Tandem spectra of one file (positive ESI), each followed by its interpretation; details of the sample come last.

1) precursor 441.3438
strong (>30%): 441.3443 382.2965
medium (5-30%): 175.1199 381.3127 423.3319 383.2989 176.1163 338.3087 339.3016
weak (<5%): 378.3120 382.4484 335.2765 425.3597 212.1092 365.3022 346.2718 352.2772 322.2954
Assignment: Precursor loses H2O to 423.3319. Ranked ion formulas (unconfirmed): C23H45N4O4+ (score 0.68, explains 56%). The first would be C23H44N4O4 as [M+H]+. If C23H45N4O4+: peaks explained: 423.3319 C23H43N4O3+, 382.2965 C22H40NO4+, 378.3120 C22H40N3O2+, 339.3016 C20H39N2O2+. RT = 355 s

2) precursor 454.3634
strong (>30%): 437.3379 [C25H45N2O4+ loss of NH3] 308.2941 [C20H38NO+] 187.1090
medium (5-30%): 438.3425 436.3515 [C25H46N3O3+ loss of H2O] 378.2987 [C23H40NO3+ loss of C2H8N2O] 420.3225 [C24H42N3O3+ loss of CH6O] 419.3296 311.2582 [C19H35O3+] 186.1236 [C8H16N3O2+] 391.3270 309.2979 454.3661 [C25H48N3O4+ (precursor)] 375.3354 [C24H43N2O+ loss of CH5NO3] 169.0973 [C8H13N2O2+] 188.1097 217.1295 377.3171 [C23H41N2O2+ loss of C2H7NO2]
Assignment: C25H48N3O4+; most likely C25H47N3O4 as [M+H]+. No structure assigned. Likely class: Carboxylic acids and derivatives. RT = 359 s

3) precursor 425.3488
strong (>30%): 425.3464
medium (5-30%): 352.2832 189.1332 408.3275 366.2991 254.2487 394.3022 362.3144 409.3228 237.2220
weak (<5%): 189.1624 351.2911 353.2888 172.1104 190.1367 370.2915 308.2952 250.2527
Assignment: Ion formula probably C23H45N4O3+. RT = 359 s

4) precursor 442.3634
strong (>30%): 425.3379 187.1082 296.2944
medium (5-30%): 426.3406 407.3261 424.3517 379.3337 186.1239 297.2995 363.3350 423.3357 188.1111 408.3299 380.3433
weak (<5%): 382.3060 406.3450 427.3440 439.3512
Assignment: Precursor loses NH3 to 425.3379, H2O to 424.3517, H2O + NH3 to 407.3261. Ranked ion formulas (unconfirmed): C24H48N3O4+ (score 0.97, explains 59%). The first would be C24H47N3O4 as [M+H]+. If C24H48N3O4+: assigned ions: 425.3379 C24H45N2O4+, 424.3517 C24H46N3O3+, 407.3261 C24H43N2O3+, 382.3060 C21H40N3O3+, 363.3350 C23H43N2O+, 296.2944 C19H38NO+, 187.1082 C8H15N2O3+, 186.1239 C8H16N3O2+. RT = 361 s

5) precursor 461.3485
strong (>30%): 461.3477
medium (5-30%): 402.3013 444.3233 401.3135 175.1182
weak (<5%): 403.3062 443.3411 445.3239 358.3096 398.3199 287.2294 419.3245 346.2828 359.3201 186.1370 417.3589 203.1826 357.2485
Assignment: Precursor loses NH3 to 444.3233. Ranked ion formulas (unconfirmed): C26H45N4O3+ (score 0.94, explains 57%). The first would be C26H44N4O3 as [M+H]+. If C26H45N4O3+: assigned ions: 444.3233 C26H42N3O3+, 419.3245 C25H43N2O3+, 417.3589 C25H45N4O+, 402.3013 C25H40NO3+, 358.3096 C24H40NO+, 175.1182 C6H15N4O2+. RT = 370 s

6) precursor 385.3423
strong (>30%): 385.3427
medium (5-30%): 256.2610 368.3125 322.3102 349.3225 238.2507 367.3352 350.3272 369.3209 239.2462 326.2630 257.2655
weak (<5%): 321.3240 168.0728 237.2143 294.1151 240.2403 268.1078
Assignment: Ion formula probably C22H45N2O3+. RT = 371 s

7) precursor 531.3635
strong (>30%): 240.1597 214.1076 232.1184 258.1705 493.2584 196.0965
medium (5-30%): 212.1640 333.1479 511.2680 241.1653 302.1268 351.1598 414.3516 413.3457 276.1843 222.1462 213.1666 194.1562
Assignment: Ranked ion formulas (unconfirmed): C27H51N2O8+ (score 0.20, explains 58%). RT = 379 s

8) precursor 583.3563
strong (>30%): 583.3562 [C28H52N2NaO9+ (precursor)] 298.1630 [C13H25NNaO5+]
medium (5-30%): 308.1823 [C15H27NNaO4+] 326.1928 [C15H29NNaO5+] 496.3206 565.3448 [C28H50N2NaO8+ loss of H2O] 280.1508 [C13H23NNaO4+] 299.1673 566.3499 569.3145 497.3279
weak (<5%): 411.1799 286.2061 327.1985 570.3139 223.0396 258.1725 241.0482 [C14H9O4+]
Assignment: C28H52N2NaO9+; most likely C28H52N2O9 as [M+Na]+. No structure assigned. RT = 382 s

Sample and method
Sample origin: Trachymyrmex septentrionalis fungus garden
Acquired on: maXis
Sample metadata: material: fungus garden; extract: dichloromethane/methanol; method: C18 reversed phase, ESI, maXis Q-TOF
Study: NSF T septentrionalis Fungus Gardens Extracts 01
